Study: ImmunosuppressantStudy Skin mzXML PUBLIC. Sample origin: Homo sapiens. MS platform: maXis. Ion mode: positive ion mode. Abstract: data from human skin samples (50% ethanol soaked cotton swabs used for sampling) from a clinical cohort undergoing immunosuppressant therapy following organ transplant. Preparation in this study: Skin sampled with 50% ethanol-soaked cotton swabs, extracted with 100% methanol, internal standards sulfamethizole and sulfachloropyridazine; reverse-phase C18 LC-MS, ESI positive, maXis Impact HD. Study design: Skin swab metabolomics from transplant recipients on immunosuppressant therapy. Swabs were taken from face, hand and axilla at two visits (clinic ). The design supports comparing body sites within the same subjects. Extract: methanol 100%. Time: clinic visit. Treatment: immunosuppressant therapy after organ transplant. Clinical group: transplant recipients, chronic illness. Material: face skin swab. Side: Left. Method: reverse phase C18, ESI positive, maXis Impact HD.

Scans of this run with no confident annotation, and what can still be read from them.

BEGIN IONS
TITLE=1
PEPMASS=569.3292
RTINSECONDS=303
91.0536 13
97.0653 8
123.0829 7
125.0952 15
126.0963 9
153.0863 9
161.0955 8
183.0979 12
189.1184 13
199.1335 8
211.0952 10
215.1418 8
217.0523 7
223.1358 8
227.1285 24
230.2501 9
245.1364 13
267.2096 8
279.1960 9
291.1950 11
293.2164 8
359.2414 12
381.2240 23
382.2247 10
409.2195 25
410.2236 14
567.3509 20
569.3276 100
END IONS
By mass alone: 97.0653 C6H9O+, 91.0536 C7H7+.

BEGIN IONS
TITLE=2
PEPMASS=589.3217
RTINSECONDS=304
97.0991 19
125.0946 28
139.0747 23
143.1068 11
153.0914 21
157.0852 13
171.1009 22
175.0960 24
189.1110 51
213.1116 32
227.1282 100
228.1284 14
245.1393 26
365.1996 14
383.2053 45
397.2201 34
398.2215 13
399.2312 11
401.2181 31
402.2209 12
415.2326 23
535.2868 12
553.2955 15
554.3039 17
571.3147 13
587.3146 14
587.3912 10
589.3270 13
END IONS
Ion formula probably C29H49O12+.
Assigned peaks: 139.0747 = C8H11O2+; 143.1068 = C8H15O2+; 153.0914 = C9H13O2+; 157.0852 = C8H13O3+; 171.1009 = C9H15O3+; 175.0960 = C8H15O4+; 189.1110 = C9H17O4+; 213.1116 = C11H17O4+; 227.1282 = C12H19O4+; 245.1393 = C12H21O5+; 383.2053 = C20H31O7+; 397.2201 = C21H33O7+; 401.2181 = C20H33O8+; 415.2326 = C21H35O8+; 571.3147 = C29H47O11+ (H2O lost); 589.3270 = C29H49O12+ (precursor)

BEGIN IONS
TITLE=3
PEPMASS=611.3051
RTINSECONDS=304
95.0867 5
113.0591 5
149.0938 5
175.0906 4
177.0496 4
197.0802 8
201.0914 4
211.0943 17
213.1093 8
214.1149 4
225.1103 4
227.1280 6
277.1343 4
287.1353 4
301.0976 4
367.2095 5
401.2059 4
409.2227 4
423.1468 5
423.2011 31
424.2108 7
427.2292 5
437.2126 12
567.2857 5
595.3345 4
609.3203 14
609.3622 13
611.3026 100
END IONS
Ion formula probably C29H48NaO12+.
Assigned peaks: 113.0591 = C6H9O2+; 149.0938 = C8H14NaO+; 197.0802 = C10H13O4+; 201.0914 = C13H13O2+; 211.0943 = C9H16NaO4+; 213.1093 = C9H18NaO4+; 225.1103 = C10H18NaO4+; 227.1280 = C12H19O4+; 287.1353 = C10H23O9+; 409.2227 = C22H33O7+; 423.1468 = C15H28NaO12+; 424.2108 = C22H32O8+•; 427.2292 = C20H36NaO8+; 437.2126 = C21H34NaO8+; 611.3026 = C29H48NaO12+ (precursor)

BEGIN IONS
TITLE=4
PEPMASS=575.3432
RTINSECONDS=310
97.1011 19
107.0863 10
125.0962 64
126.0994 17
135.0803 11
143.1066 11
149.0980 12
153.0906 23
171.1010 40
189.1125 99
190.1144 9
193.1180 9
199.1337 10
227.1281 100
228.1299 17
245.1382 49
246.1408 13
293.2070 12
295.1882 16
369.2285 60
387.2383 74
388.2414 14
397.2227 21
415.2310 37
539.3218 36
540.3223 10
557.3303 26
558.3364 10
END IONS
Ion formula probably C29H51O11+.
Assigned peaks: 97.1011 = C7H13+; 107.0863 = C8H11+; 125.0962 = C8H13O+; 135.0803 = C9H11O+; 143.1066 = C8H15O2+; 153.0906 = C9H13O2+; 171.1010 = C9H15O3+; 189.1125 = C9H17O4+; 199.1337 = C11H19O3+; 227.1281 = C12H19O4+; 245.1382 = C12H21O5+; 369.2285 = C20H33O6+; 387.2383 = C20H35O7+; 397.2227 = C21H33O7+; 415.2310 = C21H35O8+; 539.3218 = C29H47O9+ (2 H2O lost); 557.3303 = C29H49O10+ (H2O lost)

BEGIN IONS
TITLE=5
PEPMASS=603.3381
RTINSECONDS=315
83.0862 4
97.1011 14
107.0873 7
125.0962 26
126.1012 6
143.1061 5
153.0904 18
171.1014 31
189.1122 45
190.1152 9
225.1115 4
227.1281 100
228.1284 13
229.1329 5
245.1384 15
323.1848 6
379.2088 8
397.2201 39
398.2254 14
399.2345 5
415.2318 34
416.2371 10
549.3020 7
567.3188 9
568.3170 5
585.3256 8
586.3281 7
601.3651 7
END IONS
Ion formula probably C30H51O12+.
Assigned peaks: 83.0862 = C6H11+; 97.1011 = C7H13+; 125.0962 = C8H13O+; 143.1061 = C8H15O2+; 153.0904 = C9H13O2+; 171.1014 = C9H15O3+; 189.1122 = C9H17O4+; 225.1115 = C12H17O4+; 227.1281 = C12H19O4+; 245.1384 = C12H21O5+; 323.1848 = C18H27O5+; 397.2201 = C21H33O7+; 415.2318 = C21H35O8+; 567.3188 = C30H47O10+ (2 H2O lost); 585.3256 = C30H49O11+ (H2O lost)

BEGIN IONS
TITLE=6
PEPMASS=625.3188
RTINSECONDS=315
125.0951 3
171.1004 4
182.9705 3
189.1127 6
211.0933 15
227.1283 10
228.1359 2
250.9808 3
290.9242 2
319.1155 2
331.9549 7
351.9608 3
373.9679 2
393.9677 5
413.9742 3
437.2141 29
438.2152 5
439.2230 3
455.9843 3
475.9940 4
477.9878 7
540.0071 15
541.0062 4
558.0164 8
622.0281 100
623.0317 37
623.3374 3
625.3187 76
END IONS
Ion formula probably C30H50NaO12+. This scan alone may not settle the call. Much of the strong signal is not assigned to this ion.

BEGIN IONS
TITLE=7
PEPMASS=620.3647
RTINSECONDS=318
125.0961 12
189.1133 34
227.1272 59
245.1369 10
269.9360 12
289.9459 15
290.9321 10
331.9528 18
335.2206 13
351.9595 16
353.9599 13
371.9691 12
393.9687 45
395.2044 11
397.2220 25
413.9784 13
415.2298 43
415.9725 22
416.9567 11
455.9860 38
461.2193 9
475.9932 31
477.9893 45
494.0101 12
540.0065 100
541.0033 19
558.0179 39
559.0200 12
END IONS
Composition C30H54NO12+; not identified further. This scan alone may not settle the call. Much of the strong signal is not assigned to this ion.

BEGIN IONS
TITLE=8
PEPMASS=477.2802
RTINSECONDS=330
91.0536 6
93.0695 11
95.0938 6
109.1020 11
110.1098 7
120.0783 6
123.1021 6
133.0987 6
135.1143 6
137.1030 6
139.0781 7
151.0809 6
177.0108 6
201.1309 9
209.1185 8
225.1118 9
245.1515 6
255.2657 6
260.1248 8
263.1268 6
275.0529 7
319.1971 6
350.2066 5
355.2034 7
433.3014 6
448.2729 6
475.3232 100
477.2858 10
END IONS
By mass alone: 109.1020 C8H13+, 93.0695 C7H9+, 91.0536 C7H7+.

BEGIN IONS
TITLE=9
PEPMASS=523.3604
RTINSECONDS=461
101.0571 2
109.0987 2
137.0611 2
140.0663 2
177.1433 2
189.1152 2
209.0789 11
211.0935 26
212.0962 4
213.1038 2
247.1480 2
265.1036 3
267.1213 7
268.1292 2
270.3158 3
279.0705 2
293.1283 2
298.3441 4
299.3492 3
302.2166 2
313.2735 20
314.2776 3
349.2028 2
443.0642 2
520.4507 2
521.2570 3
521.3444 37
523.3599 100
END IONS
Composition C28H52NaO7+; not identified further. Likely class: Glycerolipids. Estimated probability 1.00.
Assigned peaks: 209.0789 = C9H14NaO4+; 211.0935 = C9H16NaO4+; 247.1480 = C19H19+; 265.1036 = C12H18NaO5+; 313.2735 = C19H37O3+; 523.3599 = C28H52NaO7+ (precursor)

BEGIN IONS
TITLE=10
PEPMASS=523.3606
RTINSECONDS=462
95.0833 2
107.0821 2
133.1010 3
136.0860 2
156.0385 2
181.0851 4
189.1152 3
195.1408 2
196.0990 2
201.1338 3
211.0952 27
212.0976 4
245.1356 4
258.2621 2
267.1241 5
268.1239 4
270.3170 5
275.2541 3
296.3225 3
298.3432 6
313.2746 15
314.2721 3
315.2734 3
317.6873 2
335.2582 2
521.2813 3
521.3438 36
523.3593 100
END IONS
Ion formula probably C28H52NaO7+. Estimated probability 0.55.
Assigned peaks: 133.1010 = C10H13+; 181.0851 = C10H13O3+; 245.1356 = C10H22NaO5+; 267.1241 = C14H19O5+; 313.2746 = C19H37O3+; 335.2582 = C21H35O3+; 523.3593 = C28H52NaO7+ (precursor)

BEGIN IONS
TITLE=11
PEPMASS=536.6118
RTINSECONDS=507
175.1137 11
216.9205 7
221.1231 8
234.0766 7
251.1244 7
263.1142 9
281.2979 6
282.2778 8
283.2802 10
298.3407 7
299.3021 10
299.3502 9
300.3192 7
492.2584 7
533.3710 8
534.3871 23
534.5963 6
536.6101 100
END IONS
Ion formula probably C37H78N+. This scan alone may not settle the call.

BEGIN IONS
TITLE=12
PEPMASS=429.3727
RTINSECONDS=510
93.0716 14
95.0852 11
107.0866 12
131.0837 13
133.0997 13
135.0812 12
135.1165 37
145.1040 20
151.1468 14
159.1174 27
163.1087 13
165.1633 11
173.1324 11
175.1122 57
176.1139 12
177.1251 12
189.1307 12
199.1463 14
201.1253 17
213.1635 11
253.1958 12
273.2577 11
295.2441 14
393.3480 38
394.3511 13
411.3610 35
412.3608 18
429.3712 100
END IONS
Composition C29H49O2+; not identified further. This scan alone may not settle the call.

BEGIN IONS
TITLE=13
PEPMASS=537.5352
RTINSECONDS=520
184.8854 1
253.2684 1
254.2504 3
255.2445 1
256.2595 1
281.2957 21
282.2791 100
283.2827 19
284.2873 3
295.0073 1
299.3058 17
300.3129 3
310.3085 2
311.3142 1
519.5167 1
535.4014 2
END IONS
Tentatively N-[2-(hexadecanoylamino)ethyl]hexadecanamide, CCCCCCCCCCCCCCCC(=O)NCCNC(=O)CCCCCCCCCCCCCCC or a related isomer (C34H68N2O2, [M+H]+). Likely class: Fatty Acyls. Estimated probability 0.68.
Possible structures for C34H68N2O2 [M+H]+ (probability): N-[2-(hexadecanoylamino)ethyl]hexadecanamide, CCCCCCCCCCCCCCCC(=O)NCCNC(=O)CCCCCCCCCCCCCCC (68%); none of these (32%)
Assigned peaks: 281.2957 = C18H37N2+; 282.2791 = C18H36NO+; 299.3058 = C18H39N2O+

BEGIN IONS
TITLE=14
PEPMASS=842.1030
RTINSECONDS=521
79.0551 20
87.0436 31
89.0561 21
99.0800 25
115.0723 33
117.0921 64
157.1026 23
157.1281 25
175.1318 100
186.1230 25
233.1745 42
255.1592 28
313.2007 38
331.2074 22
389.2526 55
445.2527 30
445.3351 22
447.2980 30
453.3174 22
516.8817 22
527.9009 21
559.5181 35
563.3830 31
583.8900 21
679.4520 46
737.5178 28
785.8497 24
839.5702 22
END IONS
By mass alone: 117.0921 C6H13O2+, 87.0436 C4H7O2+, 79.0551 C6H7+.

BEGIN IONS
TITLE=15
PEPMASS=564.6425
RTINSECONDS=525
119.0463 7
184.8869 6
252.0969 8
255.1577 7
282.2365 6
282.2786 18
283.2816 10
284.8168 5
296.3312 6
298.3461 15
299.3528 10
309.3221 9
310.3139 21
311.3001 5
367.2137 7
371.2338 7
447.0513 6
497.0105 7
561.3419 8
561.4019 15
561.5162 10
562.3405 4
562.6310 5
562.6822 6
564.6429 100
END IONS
Ion formula probably C39H82N+. This scan alone may not settle the call.

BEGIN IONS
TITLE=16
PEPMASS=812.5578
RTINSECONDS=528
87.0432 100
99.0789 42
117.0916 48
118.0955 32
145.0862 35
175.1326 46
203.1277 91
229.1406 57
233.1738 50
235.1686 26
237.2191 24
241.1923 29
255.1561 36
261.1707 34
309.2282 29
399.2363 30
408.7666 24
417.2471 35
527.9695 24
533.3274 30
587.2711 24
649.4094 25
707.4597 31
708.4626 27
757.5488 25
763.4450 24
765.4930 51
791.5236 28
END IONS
By mass alone: 117.0916 C6H13O2+, 87.0432 C4H7O2+.

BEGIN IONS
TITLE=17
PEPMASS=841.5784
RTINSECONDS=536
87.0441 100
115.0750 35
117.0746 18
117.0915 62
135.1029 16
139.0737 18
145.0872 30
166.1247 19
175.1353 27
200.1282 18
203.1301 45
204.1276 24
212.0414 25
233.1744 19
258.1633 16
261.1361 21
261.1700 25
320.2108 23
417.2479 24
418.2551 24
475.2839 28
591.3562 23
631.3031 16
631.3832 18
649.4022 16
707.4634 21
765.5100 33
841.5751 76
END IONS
By mass alone: 117.0915 C6H13O2+, 87.0441 C4H7O2+.

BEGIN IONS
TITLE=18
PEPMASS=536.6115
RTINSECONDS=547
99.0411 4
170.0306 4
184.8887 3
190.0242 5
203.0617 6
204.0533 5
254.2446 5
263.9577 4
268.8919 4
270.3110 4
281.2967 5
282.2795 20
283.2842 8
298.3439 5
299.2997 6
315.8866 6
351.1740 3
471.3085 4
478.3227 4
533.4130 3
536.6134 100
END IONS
Ion formula probably C37H78N+. This scan alone may not settle the call.

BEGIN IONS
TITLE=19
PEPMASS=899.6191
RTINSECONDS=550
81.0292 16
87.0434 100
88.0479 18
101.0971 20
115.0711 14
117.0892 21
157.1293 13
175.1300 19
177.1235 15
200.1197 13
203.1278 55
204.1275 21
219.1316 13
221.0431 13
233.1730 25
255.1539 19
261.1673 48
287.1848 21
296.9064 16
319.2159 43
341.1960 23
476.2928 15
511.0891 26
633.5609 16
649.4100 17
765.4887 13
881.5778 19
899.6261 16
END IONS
By mass alone: 101.0971 C6H13O+, 87.0434 C4H7O2+.
